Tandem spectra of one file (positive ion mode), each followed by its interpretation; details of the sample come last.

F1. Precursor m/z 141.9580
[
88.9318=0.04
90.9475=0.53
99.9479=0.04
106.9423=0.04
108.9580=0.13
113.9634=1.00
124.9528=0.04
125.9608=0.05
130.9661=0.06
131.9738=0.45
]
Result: Reads as inorganic or metal-containing ion. Confidence 0.80. Retention 3.4 min.

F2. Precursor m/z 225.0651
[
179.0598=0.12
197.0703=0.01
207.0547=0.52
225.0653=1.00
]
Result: [M+H]+ of C13H8N2O2, probably phenazine-1-carboxylic acid, O=C(O)c1cccc2nc3ccccc3nc12. Class: Diazanaphthalenes. Confidence 0.90. Retention 3.5 min.
Structure candidates for C13H8N2O2 [M+H]+, most likely first: phenazine-1-carboxylic acid, O=C(O)c1cccc2nc3ccccc3nc12 (90%) | none of these (10%)
Peaks: m/z 179.0598 C12H7N2+ (CH2O2 lost) | m/z 207.0547 C13H7N2O+ (H2O lost) | m/z 225.0653 C13H9N2O2+ (precursor)

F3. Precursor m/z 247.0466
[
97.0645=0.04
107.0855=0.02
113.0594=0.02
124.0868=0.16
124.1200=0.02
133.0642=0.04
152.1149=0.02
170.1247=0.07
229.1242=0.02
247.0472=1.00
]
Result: Ion formula probably C13H8N2NaO2+. This ion alone may not settle the call. Retention 3.5 min.

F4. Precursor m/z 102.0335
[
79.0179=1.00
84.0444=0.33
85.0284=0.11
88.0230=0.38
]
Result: Ion formula probably C7H4N+. This ion alone may not settle the call. Some main peaks are unassigned, so the spectrum may be mixed. Retention 3.5 min.

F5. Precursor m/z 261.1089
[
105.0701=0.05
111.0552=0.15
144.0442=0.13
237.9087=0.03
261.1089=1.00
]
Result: Ion formula probably C13H18NaO4+. A better scan would help confirm this. Retention 3.5 min.

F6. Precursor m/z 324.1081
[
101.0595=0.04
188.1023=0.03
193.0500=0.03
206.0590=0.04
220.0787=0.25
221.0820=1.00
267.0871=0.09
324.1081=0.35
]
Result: Reads as siloxane background ion. Confidence 0.95. Retention 3.5 min.

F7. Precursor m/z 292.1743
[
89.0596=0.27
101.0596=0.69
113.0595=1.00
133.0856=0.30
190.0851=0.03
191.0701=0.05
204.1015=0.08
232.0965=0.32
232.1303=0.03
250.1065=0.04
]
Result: Ion formula probably C13H26NO6+. Confidence 0.76. Retention 3.6 min.
Peaks: m/z 89.0596 C4H9O2+ | m/z 101.0596 C5H9O2+ | m/z 113.0595 C6H9O2+ | m/z 133.0856 C6H13O3+ | m/z 204.1015 C12H14NO2+ (CH12O4 lost)

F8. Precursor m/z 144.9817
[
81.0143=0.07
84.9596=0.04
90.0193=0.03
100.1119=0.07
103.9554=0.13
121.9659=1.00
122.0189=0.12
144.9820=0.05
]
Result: Reads as inorganic or metal-containing ion. Confidence 0.80. Retention 3.6 min.

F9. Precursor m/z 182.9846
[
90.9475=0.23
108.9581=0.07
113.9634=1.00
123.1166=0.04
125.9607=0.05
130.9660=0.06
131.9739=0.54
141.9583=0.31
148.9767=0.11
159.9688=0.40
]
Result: Reads as inorganic or metal-containing ion. Confidence 0.80. Retention 3.6 min.

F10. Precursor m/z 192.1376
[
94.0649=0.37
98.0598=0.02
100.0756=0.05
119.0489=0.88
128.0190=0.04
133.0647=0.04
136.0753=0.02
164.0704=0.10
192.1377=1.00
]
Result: [M+H]+ of C12H17NO, probably DEET, CCN(CC)C(=O)c1cccc(C)c1. Class: Benzene and substituted derivatives. Confidence 0.85. Retention 3.6 min.
Structure candidates for C12H17NO [M+H]+, most likely first: DEET, CCN(CC)C(=O)c1cccc(C)c1 (85%) | none of these (15%)
Peaks: m/z 94.0649 C6H8N+ (C6H10O lost) | m/z 100.0756 C5H10NO+ (C7H8 lost) | m/z 119.0489 C8H7O+ (C4H11N lost) | m/z 133.0647 C9H9O+ (C3H9N lost) | m/z 192.1377 C12H18NO+ (precursor)

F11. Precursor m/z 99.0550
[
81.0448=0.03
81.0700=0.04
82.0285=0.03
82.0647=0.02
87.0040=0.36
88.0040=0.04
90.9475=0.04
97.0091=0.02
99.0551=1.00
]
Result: Ion C4H7N2O+, likely [M+H]+ of C4H6N2O; structure open. Retention 3.7 min.

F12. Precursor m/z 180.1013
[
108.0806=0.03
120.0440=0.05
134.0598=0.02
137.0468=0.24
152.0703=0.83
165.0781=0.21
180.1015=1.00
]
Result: Tentatively ethyl 4-(methylamino)benzoate, CCOC(=O)c1ccc(NC)cc1 (C10H13NO2, [M+H]+). Class: Benzene and substituted derivatives. Confidence 0.54. Retention 3.7 min.
Structure candidates for C10H13NO2 [M+H]+, most likely first: ethyl 4-(methylamino)benzoate, CCOC(=O)c1ccc(NC)cc1 (54%) | none of these (46%)
Peaks: m/z 120.0440 C7H6NO+ (C3H8O lost) | m/z 137.0468 C7H7NO2+• | m/z 152.0703 C8H10NO2+ (C2H4 lost) | m/z 165.0781 C9H11NO2+• | m/z 180.1015 C10H14NO2+ (precursor)

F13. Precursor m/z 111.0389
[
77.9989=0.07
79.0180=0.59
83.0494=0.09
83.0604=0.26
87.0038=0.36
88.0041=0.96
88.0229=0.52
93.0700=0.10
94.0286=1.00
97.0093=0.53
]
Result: Unknown. Retention 3.7 min.

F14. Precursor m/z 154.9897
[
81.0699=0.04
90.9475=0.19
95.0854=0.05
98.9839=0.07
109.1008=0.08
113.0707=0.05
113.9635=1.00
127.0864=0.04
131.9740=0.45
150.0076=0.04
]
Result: Reads as inorganic or metal-containing ion. Confidence 0.80. Retention 3.7 min.

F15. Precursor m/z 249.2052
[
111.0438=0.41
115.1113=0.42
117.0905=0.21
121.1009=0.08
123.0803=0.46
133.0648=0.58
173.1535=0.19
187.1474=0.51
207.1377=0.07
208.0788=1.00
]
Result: Ion formula probably C13H29O4+. Retention 3.8 min.

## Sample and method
Organism or sample type: Homo sapiens
MS platform: Q Exactive
Method: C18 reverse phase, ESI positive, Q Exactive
Clinical group: no disease reported
Extract: methanol-water (1:1)
Material: tooth powder
Data set: phase2 1000 teeth
